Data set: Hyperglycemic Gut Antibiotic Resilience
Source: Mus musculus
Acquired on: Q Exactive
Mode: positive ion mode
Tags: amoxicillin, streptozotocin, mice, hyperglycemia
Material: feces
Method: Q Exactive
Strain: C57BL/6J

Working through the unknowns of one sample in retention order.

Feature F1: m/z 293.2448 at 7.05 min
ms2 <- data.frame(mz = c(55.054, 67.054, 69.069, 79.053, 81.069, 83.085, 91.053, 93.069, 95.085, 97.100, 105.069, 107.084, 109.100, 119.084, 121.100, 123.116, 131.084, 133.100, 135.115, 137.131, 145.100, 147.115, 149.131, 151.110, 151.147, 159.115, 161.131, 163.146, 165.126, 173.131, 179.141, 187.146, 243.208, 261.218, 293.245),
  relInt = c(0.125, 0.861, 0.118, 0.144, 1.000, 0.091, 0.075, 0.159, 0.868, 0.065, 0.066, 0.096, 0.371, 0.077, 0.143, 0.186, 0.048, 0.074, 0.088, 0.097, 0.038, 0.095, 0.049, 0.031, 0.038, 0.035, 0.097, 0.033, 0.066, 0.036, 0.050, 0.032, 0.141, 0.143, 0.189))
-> Tentatively the lipid FA 18:3 methyl ester (C19H32O2, [M+H]+). A better scan would help confirm this. (p = 0.51).
Annotated peaks: 293.245 C19H33O2+ (precursor) | 261.218 C18H29O+ loss of CH4O | 243.208 C18H27+ loss of CH6O2 | 179.141 C12H19O+ | 165.126 C11H17O+ | 161.131 C12H17+ | 149.131 C11H17+ | 147.115 C11H15+ | 137.131 C10H17+ | 135.115 C10H15+ | 133.100 C10H13+ | 131.084 C10H11+ | 123.116 C9H15+ | 121.100 C9H13+ | 119.084 C9H11+ | 109.100 C8H13+ | 107.084 C8H11+ | 105.069 C8H9+ | 97.100 C7H13+ | 95.085 C7H11+ | 93.069 C7H9+ | 91.053 C7H7+ | 83.085 C6H11+ | 81.069 C6H9+ | 79.053 C6H7+ | 69.069 C5H9+ | 67.054 C5H7+ | 55.054 C4H7+

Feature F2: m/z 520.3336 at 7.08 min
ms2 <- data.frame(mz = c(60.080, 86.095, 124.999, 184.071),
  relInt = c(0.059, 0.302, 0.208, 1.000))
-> C26H51NO7P+; most likely C26H51NO7P as [M]+. No structure assigned. Class: Glycerophospholipids. (p = 0.83).
Annotated peaks: 184.071 C5H15NO4P+ | 124.999 C2H6O4P+ | 86.095 C5H12N+ | 60.080 C3H10N+

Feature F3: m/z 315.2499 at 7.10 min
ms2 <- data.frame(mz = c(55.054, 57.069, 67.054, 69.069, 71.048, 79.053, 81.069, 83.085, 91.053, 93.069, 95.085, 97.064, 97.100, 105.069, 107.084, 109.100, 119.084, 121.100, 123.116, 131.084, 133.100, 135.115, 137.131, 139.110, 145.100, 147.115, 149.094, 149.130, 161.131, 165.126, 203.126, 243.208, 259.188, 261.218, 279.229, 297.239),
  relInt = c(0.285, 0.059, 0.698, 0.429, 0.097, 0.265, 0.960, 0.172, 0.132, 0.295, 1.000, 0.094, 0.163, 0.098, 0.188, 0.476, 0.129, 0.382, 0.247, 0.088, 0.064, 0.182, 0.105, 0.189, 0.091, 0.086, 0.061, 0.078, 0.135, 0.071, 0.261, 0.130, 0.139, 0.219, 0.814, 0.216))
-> Tentative composition C18H35O4+. A better scan would help confirm this. (p = 0.77).
Annotated peaks: 297.239 C18H33O3+ loss of H2O | 279.229 C18H31O2+ loss of 2 H2O | 261.218 C18H29O+ loss of 3 H2O | 259.188 C14H27O4+ loss of C4H8 | 243.208 C18H27+ loss of H8O4 | 203.126 C10H19O4+ | 165.126 C11H17O+ | 161.131 C12H17+ | 147.115 C11H15+ | 145.100 C11H13+ | 139.110 C9H15O+ | 137.131 C10H17+ | 135.115 C10H15+ | 133.100 C10H13+ | 131.084 C10H11+ | 123.116 C9H15+ | 121.100 C9H13+ | 119.084 C9H11+ | 109.100 C8H13+ | 107.084 C8H11+ | 105.069 C8H9+ | 97.100 C7H13+ | 97.064 C6H9O+ | 95.085 C7H11+ | 93.069 C7H9+ | 91.053 C7H7+ | 83.085 C6H11+ | 81.069 C6H9+ | 79.053 C6H7+ | 71.048 C4H7O+ | 69.069 C5H9+ | 67.054 C5H7+ | 57.069 C4H9+ | 55.054 C4H7+

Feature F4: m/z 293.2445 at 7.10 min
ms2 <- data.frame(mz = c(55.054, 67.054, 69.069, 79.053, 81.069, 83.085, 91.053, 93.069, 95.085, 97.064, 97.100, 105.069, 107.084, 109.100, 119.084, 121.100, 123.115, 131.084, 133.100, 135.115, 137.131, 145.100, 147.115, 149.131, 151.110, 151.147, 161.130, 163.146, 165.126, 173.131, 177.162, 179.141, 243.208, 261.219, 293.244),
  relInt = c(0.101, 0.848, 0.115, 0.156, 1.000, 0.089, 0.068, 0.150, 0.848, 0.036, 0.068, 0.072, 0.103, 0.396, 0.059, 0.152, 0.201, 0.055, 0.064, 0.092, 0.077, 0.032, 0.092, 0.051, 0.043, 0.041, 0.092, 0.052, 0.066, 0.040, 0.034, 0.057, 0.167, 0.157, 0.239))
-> Tentatively the lipid FA 18:3 methyl ester (C19H32O2, [M+H]+). A better scan would help confirm this. (p = 0.66).
Annotated peaks: 293.244 C19H33O2+ (precursor) | 261.219 C18H29O+ loss of CH4O | 243.208 C18H27+ loss of CH6O2 | 179.141 C12H19O+ | 165.126 C11H17O+ | 163.146 C12H19+ | 151.147 C11H19+ | 151.110 C10H15O+ | 149.131 C11H17+ | 147.115 C11H15+ | 137.131 C10H17+ | 135.115 C10H15+ | 133.100 C10H13+ | 131.084 C10H11+ | 123.115 C9H15+ | 121.100 C9H13+ | 119.084 C9H11+ | 109.100 C8H13+ | 107.084 C8H11+ | 105.069 C8H9+ | 97.100 C7H13+ | 95.085 C7H11+ | 93.069 C7H9+ | 91.053 C7H7+ | 83.085 C6H11+ | 81.069 C6H9+ | 79.053 C6H7+ | 69.069 C5H9+ | 67.054 C5H7+ | 55.054 C4H7+

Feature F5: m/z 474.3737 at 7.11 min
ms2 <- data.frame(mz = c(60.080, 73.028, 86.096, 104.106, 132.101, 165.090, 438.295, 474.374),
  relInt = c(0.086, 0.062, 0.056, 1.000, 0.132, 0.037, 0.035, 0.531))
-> Tentative composition C26H52NO6+. A better scan would help confirm this. (p = 0.68).
Annotated peaks: 474.374 C26H52NO6+ (precursor) | 132.101 C6H14NO2+ | 104.106 C5H14NO+ | 86.096 C5H12N+ | 73.028 C3H5O2+ | 60.080 C3H10N+

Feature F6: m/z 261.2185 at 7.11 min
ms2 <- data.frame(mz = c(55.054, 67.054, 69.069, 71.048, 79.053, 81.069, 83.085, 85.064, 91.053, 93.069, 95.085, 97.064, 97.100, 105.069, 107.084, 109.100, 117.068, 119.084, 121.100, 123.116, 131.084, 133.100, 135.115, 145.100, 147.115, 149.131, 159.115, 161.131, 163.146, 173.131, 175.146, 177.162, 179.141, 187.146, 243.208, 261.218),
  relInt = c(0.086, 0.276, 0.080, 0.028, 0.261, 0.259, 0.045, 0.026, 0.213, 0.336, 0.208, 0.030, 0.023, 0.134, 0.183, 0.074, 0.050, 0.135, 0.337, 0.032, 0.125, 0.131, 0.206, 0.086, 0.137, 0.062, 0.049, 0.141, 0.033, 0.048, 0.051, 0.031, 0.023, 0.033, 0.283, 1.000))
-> Precursor loses H2O to 243.208. Tentative formulas, best first: C18H29O+ 0.81; C16H30NaO+ 0.10; C13H29N2O3+ 0.09. Under C18H29O+: fragment formulas: 243.208 C18H27+, 187.146 C14H19+, 179.141 C12H19O+, 177.162 C13H21+, 175.146 C13H19+, 173.131 C13H17+, 163.146 C12H19+, 161.131 C12H17+, 159.115 C12H15+, 149.131 C11H17+, 147.115 C11H15+, 145.100 C11H13+, 135.115 C10H15+, 133.100 C10H13+, 131.084 C10H11+, 123.116 C9H15+, 121.100 C9H13+, 119.084 C9H11+, 117.068 C9H9+, 109.100 C8H13+, 107.084 C8H11+, 105.069 C8H9+, 97.100 C7H13+, 97.064 C6H9O+, 95.085 C7H11+, 93.069 C7H9+, 91.053 C7H7+, 85.064 C5H9O+, 83.085 C6H11+, 81.069 C6H9+, 79.053 C6H7+, 71.048 C4H7O+, 69.069 C5H9+, 67.054 C5H7+, 55.054 C4H7+. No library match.

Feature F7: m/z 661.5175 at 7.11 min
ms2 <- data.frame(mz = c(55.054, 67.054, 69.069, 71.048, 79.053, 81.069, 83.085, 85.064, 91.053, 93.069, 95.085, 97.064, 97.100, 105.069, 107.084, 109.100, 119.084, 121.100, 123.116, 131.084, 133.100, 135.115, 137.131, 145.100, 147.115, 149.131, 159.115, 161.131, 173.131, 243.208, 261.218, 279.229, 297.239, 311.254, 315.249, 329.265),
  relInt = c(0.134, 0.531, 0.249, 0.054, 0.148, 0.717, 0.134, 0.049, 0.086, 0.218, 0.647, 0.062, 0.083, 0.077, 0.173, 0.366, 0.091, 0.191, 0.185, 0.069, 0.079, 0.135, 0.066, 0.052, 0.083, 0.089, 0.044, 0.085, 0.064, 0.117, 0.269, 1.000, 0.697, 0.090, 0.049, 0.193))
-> Tentative formulas, best first: C37H74O7P+ 0.58; C44H69O4+ 0.15. The first would be C37H73O7P as [M+H]+. Under C37H74O7P+: fragment formulas: 329.265 C19H37O4+, 315.249 C18H35O4+, 311.254 C19H35O3+, 297.239 C18H33O3+, 279.229 C18H31O2+, 261.218 C18H29O+, 173.131 C13H17+, 161.131 C12H17+, 159.115 C12H15+, 149.131 C11H17+, 147.115 C11H15+, 145.100 C11H13+, 137.131 C10H17+, 135.115 C10H15+, 133.100 C10H13+, 131.084 C10H11+, 123.116 C9H15+, 121.100 C9H13+, 119.084 C9H11+, 109.100 C8H13+, 107.084 C8H11+, 105.069 C8H9+, 97.100 C7H13+, 97.064 C6H9O+, 95.085 C7H11+, 93.069 C7H9+, 91.053 C7H7+, 85.064 C5H9O+, 83.085 C6H11+, 81.069 C6H9+, 79.053 C6H7+, 71.048 C4H7O+, 69.069 C5H9+, 67.054 C5H7+, 55.054 C4H7+. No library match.

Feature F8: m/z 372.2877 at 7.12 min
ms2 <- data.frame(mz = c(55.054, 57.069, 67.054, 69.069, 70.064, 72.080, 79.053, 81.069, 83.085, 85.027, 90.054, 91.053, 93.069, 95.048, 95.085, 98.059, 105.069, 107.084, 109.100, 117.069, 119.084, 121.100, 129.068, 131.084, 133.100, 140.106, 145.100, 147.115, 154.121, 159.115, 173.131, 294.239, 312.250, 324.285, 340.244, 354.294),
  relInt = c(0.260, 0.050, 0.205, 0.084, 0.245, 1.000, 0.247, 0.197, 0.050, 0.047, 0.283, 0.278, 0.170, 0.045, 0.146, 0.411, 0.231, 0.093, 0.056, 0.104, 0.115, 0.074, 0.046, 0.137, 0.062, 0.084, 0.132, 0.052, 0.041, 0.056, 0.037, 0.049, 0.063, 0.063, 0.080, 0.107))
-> Tentative composition C24H38NO2+. A better scan would help confirm this. (p = 0.85).
Annotated peaks: 159.115 C12H15+ | 154.121 C9H16NO+ | 147.115 C11H15+ | 145.100 C11H13+ | 140.106 C8H14NO+ | 133.100 C10H13+ | 131.084 C10H11+ | 129.068 C10H9+ | 121.100 C9H13+ | 119.084 C9H11+ | 117.069 C9H9+ | 109.100 C8H13+ | 107.084 C8H11+ | 105.069 C8H9+ | 98.059 C5H8NO+ | 95.085 C7H11+ | 95.048 C6H7O+ | 93.069 C7H9+ | 91.053 C7H7+ | 90.054 C3H8NO2+ | 85.027 C4H5O2+ | 83.085 C6H11+ | 81.069 C6H9+ | 79.053 C6H7+ | 72.080 C4H10N+ | 70.064 C4H8N+ | 69.069 C5H9+ | 67.054 C5H7+ | 57.069 C4H9+ | 55.054 C4H7+
